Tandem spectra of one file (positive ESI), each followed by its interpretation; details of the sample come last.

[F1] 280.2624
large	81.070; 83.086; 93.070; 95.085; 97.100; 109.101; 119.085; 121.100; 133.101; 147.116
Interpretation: The ion is C18H34NO+. (p = 0.99). Retention time: 452 s.
Assigned peaks: 147.116: C11H15+; 133.101: C10H13+; 121.100: C9H13+; 119.085: C9H11+; 109.101: C8H13+; 97.100: C7H13+; 95.085: C7H11+; 93.070: C7H9+; 83.086: C6H11+; 81.070: C6H9+

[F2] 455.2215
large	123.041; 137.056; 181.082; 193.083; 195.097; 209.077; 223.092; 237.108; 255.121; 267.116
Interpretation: Tentative composition C21H36NaO9+. A better scan would help confirm this. (p = 0.69). Retention time: 656 s.
Assigned peaks: 237.108: C11H18NaO4+; 223.092: C10H16NaO4+; 209.077: C9H14NaO4+; 193.083: C9H14NaO3+; 181.082: C8H14NaO3+; 137.056: C6H10NaO2+; 123.041: C5H8NaO2+

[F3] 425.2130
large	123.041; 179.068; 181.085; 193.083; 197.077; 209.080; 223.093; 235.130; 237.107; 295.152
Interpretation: Likely formula C20H34O8 ([M+Na]+, ion C20H34NaO8+). A better scan would help confirm this. (p = 0.84). Retention time: 667 s.
Assigned peaks: 237.107: C11H18NaO4+; 235.130: C12H20NaO3+; 223.093: C10H16NaO4+; 197.077: C8H14NaO4+; 193.083: C9H14NaO3+; 123.041: C5H8NaO2+

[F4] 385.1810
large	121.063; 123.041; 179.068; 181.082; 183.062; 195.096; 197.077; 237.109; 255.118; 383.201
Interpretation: Tentative composition C17H30NaO8+. (p = 0.60). Retention time: 686 s.
Assigned peaks: 255.118: C11H20NaO5+; 237.109: C11H18NaO4+; 197.077: C8H14NaO4+; 183.062: C7H12NaO4+; 181.082: C8H14NaO3+; 179.068: C8H12NaO3+; 123.041: C5H8NaO2+; 121.063: C6H10NaO+

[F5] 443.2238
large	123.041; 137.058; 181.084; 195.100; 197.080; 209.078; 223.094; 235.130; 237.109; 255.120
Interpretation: Tentative composition C20H36NaO9+. Another ion of the same compound would help confirm this. (p = 0.56). Retention time: 711 s.
Assigned peaks: 255.120: C11H20NaO5+; 237.109: C11H18NaO4+; 235.130: C12H20NaO3+; 223.094: C10H16NaO4+; 209.078: C9H14NaO4+; 137.058: C6H10NaO2+; 123.041: C5H8NaO2+

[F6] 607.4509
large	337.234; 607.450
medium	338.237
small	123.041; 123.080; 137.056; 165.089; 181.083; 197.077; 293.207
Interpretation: Tentative composition C34H64NaO7+. A better scan would help confirm this. (p = 0.70). Retention time: 446 s.
Assigned peaks: 607.450: C34H64NaO7+ precursor; 293.207: C16H30NaO3+; 197.077: C8H14NaO4+; 181.083: C8H14NaO3+; 165.089: C8H14NaO2+; 137.056: C6H10NaO2+; 123.041: C5H8NaO2+

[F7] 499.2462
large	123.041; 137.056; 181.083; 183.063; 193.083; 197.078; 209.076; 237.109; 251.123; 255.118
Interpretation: Tentative composition C23H40NaO10+. A better scan would help confirm this. (p = 0.68). Retention time: 641 s.
Assigned peaks: 251.123: C12H20NaO4+; 237.109: C11H18NaO4+; 197.078: C8H14NaO4+; 193.083: C9H14NaO3+; 183.063: C7H12NaO4+; 181.083: C8H14NaO3+; 137.056: C6H10NaO2+; 123.041: C5H8NaO2+

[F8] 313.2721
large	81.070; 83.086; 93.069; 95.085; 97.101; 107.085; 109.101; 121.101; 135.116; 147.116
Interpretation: Likely formula C19H36O3 ([M+H]+, ion C19H37O3+). (p = 0.79). Retention time: 459 s.
Assigned peaks: 147.116: C11H15+; 135.116: C10H15+; 121.101: C9H13+; 109.101: C8H13+; 107.085: C8H11+; 97.101: C7H13+; 95.085: C7H11+; 93.069: C7H9+; 83.086: C6H11+; 81.070: C6H9+

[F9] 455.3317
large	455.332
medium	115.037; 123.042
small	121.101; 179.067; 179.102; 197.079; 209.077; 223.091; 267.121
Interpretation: Tentative composition C24H48NaO6+. A better scan would help confirm this. (p = 0.75). Retention time: 435 s.
Assigned peaks: 455.332: C24H48NaO6+ precursor; 123.042: C5H8NaO2+; 121.101: C9H13+; 115.037: C3H8NaO3+

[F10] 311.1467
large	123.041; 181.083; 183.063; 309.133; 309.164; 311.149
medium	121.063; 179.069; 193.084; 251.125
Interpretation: Tentative composition C14H24NaO6+. The call may need more than this one scan. (p = 0.53). Retention time: 714 s.
Assigned peaks: 311.149: C14H24NaO6+ precursor; 251.125: C12H20NaO4+; 193.084: C9H14NaO3+; 183.063: C7H12NaO4+; 181.083: C8H14NaO3+; 179.069: C8H12NaO3+; 123.041: C5H8NaO2+; 121.063: C6H10NaO+

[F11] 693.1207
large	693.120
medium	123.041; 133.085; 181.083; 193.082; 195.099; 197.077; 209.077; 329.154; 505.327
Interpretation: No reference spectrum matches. No confident formula. Retention time: 576 s.

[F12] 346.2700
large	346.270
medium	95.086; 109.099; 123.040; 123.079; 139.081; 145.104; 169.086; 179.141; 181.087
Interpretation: Likely the lipid NAE 18:2 (C20H37NO2, [M+Na]+). Another ion of the same compound would help confirm this. (p = 0.75). Retention time: 435 s.
Assigned peaks: 346.270: C20H37NNaO2+ precursor; 123.040: C5H8NaO2+; 95.086: C7H11+

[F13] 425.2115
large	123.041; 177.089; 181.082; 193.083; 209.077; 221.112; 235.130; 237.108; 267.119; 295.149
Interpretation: Tentative composition C20H34NaO8+. A better scan would help confirm this. (p = 0.71). Retention time: 638 s.
Assigned peaks: 295.149: C14H24NaO5+; 267.119: C12H20NaO5+; 237.108: C11H18NaO4+; 235.130: C12H20NaO3+; 209.077: C9H14NaO4+; 193.083: C9H14NaO3+; 181.082: C8H14NaO3+; 177.089: C9H14NaO2+; 123.041: C5H8NaO2+

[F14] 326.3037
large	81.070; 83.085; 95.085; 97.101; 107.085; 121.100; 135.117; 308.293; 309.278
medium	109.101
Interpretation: A weak lead: NAE 18:1, C20H39NO2, [M+H]+. (p = 0.50). Retention time: 460 s.
Assigned peaks: 309.278: C20H37O2+; 308.293: C20H38NO+; 135.117: C10H15+; 121.100: C9H13+; 109.101: C8H13+; 107.085: C8H11+; 97.101: C7H13+; 95.085: C7H11+; 83.085: C6H11+; 81.070: C6H9+

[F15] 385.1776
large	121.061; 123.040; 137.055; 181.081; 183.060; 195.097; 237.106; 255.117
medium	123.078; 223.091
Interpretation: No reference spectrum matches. Formula candidates: C18H29N2O5S+ (100% of fragment height). Retention time: 590 s.

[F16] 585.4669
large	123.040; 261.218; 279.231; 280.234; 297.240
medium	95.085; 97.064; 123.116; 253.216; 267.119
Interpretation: Tentative composition C34H65O7+. (p = 0.87). Retention time: 448 s.
Assigned peaks: 297.240: C18H33O3+; 279.231: C18H31O2+; 253.216: C16H29O2+; 123.116: C9H15+; 97.064: C6H9O+; 95.085: C7H11+

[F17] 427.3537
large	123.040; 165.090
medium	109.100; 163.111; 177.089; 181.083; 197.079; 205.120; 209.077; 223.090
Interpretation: Likely formula C29H46O2 ([M+H]+, ion C29H47O2+). A better scan would help confirm this. (p = 0.72). Retention time: 493 s.
Assigned peaks: 165.090: C10H13O2+; 163.111: C11H15O+; 109.100: C8H13+
Candidates for C29H46O2 [M+H]+, with the chance of each: 0.10 CC(C)=CCCC(C)=CCCC(C)CCCC1(C)CCc2c(C)c(O)c(C)c(C)c2O1; 0.03 Cc1c(C)c2c(c(C)c1O)CCC(C)(CCCC(C)CC=CC(C)C=CCC(C)C)O2; 0.87 something else

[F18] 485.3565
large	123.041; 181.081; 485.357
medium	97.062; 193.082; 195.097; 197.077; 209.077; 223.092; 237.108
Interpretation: Likely formula C29H50O4 ([M+Na]+, ion C29H50NaO4+). Another ion of the same compound would help confirm this. (p = 0.78). Retention time: 495 s.
Assigned peaks: 485.357: C29H50NaO4+ precursor; 237.108: C11H18NaO4+; 209.077: C9H14NaO4+; 197.077: C8H14NaO4+; 193.082: C9H14NaO3+; 123.041: C5H8NaO2+; 97.062: C4H10NaO+

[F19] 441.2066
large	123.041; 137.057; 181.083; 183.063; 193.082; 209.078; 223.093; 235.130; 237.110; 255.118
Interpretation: Tentative composition C20H34NaO9+. A better scan would help confirm this. (p = 0.78). Retention time: 638 s.
Assigned peaks: 255.118: C11H20NaO5+; 235.130: C12H20NaO3+; 223.093: C10H16NaO4+; 209.078: C9H14NaO4+; 193.082: C9H14NaO3+; 183.063: C7H12NaO4+; 181.083: C8H14NaO3+; 137.057: C6H10NaO2+; 123.041: C5H8NaO2+

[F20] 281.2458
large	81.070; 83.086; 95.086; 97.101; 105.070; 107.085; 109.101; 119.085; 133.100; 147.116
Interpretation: The ion is C18H33O2+. A better scan would help confirm this. (p = 0.93). Retention time: 482 s.
Assigned peaks: 147.116: C11H15+; 133.100: C10H13+; 119.085: C9H11+; 109.101: C8H13+; 107.085: C8H11+; 105.070: C8H9+; 97.101: C7H13+; 95.086: C7H11+; 83.086: C6H11+; 81.070: C6H9+

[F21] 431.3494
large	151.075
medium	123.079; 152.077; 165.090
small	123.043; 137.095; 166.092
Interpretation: Likely formula C28H46O3 ([M+H]+, ion C28H47O3+). Likely class: Prenol lipids. (p = 0.80). Retention time: 464 s.
Assigned peaks: 165.090: C10H13O2+; 151.075: C9H11O2+; 123.079: C8H11O+
Candidates for C28H46O3 [M+H]+, with the chance of each: 0.08 Cc1c(O)cc2c(c1C)OC(C)(C(=O)CCC(C)CCCC(C)CCCC(C)C)CC2 (in silico); 0.04 Cc1c(O)cc2c(c1C)OC(C)(CCCC(C)CCCC(C)CCCC(C)C)CC2=O; 0.88 something else

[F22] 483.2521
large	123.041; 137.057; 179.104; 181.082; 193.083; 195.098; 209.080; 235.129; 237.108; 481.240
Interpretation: Tentative composition C23H40NaO9+. A better scan would help confirm this. (p = 0.56). Retention time: 664 s.
Assigned peaks: 237.108: C11H18NaO4+; 235.129: C12H20NaO3+; 195.098: C9H16NaO3+; 193.083: C9H14NaO3+; 181.082: C8H14NaO3+; 179.104: C9H16NaO2+; 137.057: C6H10NaO2+; 123.041: C5H8NaO2+

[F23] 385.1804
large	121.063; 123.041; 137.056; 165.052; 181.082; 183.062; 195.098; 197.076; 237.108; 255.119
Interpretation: Tentative composition C17H30NaO8+. (p = 0.60). Retention time: 623 s.
Assigned peaks: 255.119: C11H20NaO5+; 237.108: C11H18NaO4+; 195.098: C9H16NaO3+; 183.062: C7H12NaO4+; 181.082: C8H14NaO3+; 165.052: C7H10NaO3+; 137.056: C6H10NaO2+; 123.041: C5H8NaO2+

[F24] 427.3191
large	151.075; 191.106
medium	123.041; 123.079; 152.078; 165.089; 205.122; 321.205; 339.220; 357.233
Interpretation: Tentative composition C28H43O3+. Likely class: Prenol lipids. (p = 0.82). Retention time: 433 s.
Assigned peaks: 205.122: C13H17O2+; 191.106: C12H15O2+; 151.075: C9H11O2+; 123.079: C8H11O+
Candidates for C28H42O3 [M+H]+, with the chance of each: 0.30 13'-Hydroxy-gamma-tocotrienol, CC(=CCCC(C)=CCCC(C)=CCCC1(C)CCc2cc(O)c(C)c(C)c2O1)CO; 0.70 something else

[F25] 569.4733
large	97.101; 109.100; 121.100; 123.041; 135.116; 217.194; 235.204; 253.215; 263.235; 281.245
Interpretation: Tentative composition C34H65O6+. Another ion of the same compound would help confirm this. (p = 0.61). Retention time: 498 s.
Assigned peaks: 281.245: C18H33O2+; 263.235: C18H31O+; 253.215: C16H29O2+; 235.204: C16H27O+; 217.194: C16H25+; 135.116: C10H15+; 121.100: C9H13+; 109.100: C8H13+; 97.101: C7H13+

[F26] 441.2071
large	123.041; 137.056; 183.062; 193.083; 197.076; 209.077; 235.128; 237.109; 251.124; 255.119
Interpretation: Likely formula C20H34O9 ([M+Na]+, ion C20H34NaO9+). A better scan would help confirm this. (p = 0.74). Retention time: 670 s.
Assigned peaks: 255.119: C11H20NaO5+; 251.124: C12H20NaO4+; 237.109: C11H18NaO4+; 209.077: C9H14NaO4+; 193.083: C9H14NaO3+; 183.062: C7H12NaO4+; 137.056: C6H10NaO2+; 123.041: C5H8NaO2+

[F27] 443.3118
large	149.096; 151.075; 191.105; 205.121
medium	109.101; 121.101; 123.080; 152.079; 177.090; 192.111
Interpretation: Tentatively CC(=CCCC1(C)CCc2c(C)c(O)cc(C)c2O1)CCC=C(C)CCCC(C)C(=O)O or a related isomer (C28H42O4, [M+H]+). Likely class: Prenol lipids. (p = 0.52). Retention time: 467 s.
Assigned peaks: 205.121: C13H17O2+; 191.105: C12H15O2+; 177.090: C11H13O2+; 151.075: C9H11O2+; 149.096: C10H13O+; 123.080: C8H11O+; 121.101: C9H13+; 109.101: C8H13+
Candidates for C28H42O4 [M+H]+, with the chance of each: 0.08 CC(=CCCC1(C)CCc2c(C)c(O)cc(C)c2O1)CCC=C(C)CCCC(C)C(=O)O; 0.08 COc1cc(C)c2c(c1)CCC(C)(CCC=C(C)CCC=C(C)CCCC(C)C(=O)O)O2; 0.07 CC(=CCCC1(C)CCc2cc(O)c(C)c(C)c2O1)CCC=C(C)CCCC(C)C(=O)O (in silico); 0.04 COC(=O)C(C)CCCC(C)=CCCC(C)=CCCC1(C)CCc2cc(O)cc(C)c2O1; 0.73 something else

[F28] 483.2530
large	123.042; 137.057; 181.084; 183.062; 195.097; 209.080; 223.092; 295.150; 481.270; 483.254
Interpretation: Tentative composition C23H40NaO9+. A better scan would help confirm this. (p = 0.62). Retention time: 695 s.
Assigned peaks: 483.254: C23H40NaO9+ precursor; 295.150: C14H24NaO5+; 223.092: C10H16NaO4+; 195.097: C9H16NaO3+; 183.062: C7H12NaO4+; 137.057: C6H10NaO2+; 123.042: C5H8NaO2+

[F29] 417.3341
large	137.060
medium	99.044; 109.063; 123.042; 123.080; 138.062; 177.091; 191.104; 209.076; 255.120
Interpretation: The ion is C27H45O3+. A better scan would help confirm this. (p = 0.97). Retention time: 450 s.
Assigned peaks: 177.091: C11H13O2+; 137.060: C8H9O2+; 123.080: C8H11O+; 99.044: C5H7O2+
Candidates for C27H44O3 [M+H]+, with the chance of each: 0.10 Secalciferol, C=C1CCC(O)CC1=CC=C1CCCC2(C)C1CCC2C(C)CCC(O)C(C)(C)O; 0.90 something else

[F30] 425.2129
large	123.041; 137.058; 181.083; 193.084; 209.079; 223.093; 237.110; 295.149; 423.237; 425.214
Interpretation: Likely formula C20H34O8 ([M+Na]+, ion C20H34NaO8+). A better scan would help confirm this. (p = 0.83). Retention time: 698 s.
Assigned peaks: 425.214: C20H34NaO8+ precursor; 295.149: C14H24NaO5+; 237.110: C11H18NaO4+; 223.093: C10H16NaO4+; 193.084: C9H14NaO3+; 181.083: C8H14NaO3+; 137.058: C6H10NaO2+; 123.041: C5H8NaO2+

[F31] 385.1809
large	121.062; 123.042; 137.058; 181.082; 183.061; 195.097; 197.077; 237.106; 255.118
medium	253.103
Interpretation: Tentative composition C17H30NaO8+. (p = 0.60). Retention time: 655 s.
Assigned peaks: 255.118: C11H20NaO5+; 253.103: C11H18NaO5+; 197.077: C8H14NaO4+; 183.061: C7H12NaO4+; 181.082: C8H14NaO3+; 137.058: C6H10NaO2+; 123.042: C5H8NaO2+; 121.062: C6H10NaO+

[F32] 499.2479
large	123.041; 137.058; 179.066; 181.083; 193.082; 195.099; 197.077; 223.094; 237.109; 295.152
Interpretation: Tentative composition C23H40NaO10+. A better scan would help confirm this. (p = 0.61). Retention time: 691 s.
Assigned peaks: 237.109: C11H18NaO4+; 223.094: C10H16NaO4+; 197.077: C8H14NaO4+; 195.099: C9H16NaO3+; 193.082: C9H14NaO3+; 181.083: C8H14NaO3+; 179.066: C8H12NaO3+; 137.058: C6H10NaO2+; 123.041: C5H8NaO2+

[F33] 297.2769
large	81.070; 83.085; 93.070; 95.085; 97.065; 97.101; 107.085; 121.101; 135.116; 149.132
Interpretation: Likely formula C19H36O2 ([M+H]+, ion C19H37O2+). Likely class: Fatty Acyls. (p = 0.82). Retention time: 486 s.
Assigned peaks: 149.132: C11H17+; 135.116: C10H15+; 121.101: C9H13+; 107.085: C8H11+; 97.101: C7H13+; 97.065: C6H9O+; 95.085: C7H11+; 93.070: C7H9+; 83.085: C6H11+; 81.070: C6H9+

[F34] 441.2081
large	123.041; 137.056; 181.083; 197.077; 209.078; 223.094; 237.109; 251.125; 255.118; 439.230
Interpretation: Tentative composition C20H34NaO9+. A better scan would help confirm this. (p = 0.79). Retention time: 705 s.
Assigned peaks: 255.118: C11H20NaO5+; 251.125: C12H20NaO4+; 237.109: C11H18NaO4+; 209.078: C9H14NaO4+; 197.077: C8H14NaO4+; 181.083: C8H14NaO3+; 137.056: C6H10NaO2+; 123.041: C5H8NaO2+

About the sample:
Organism or sample type: Mus musculus
Mass spectrometer: maXis
Preparation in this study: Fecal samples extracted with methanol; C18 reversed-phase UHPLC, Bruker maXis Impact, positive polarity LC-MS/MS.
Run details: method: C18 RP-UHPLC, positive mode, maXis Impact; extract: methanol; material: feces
Data set: SEED Mouse Fecal
Repository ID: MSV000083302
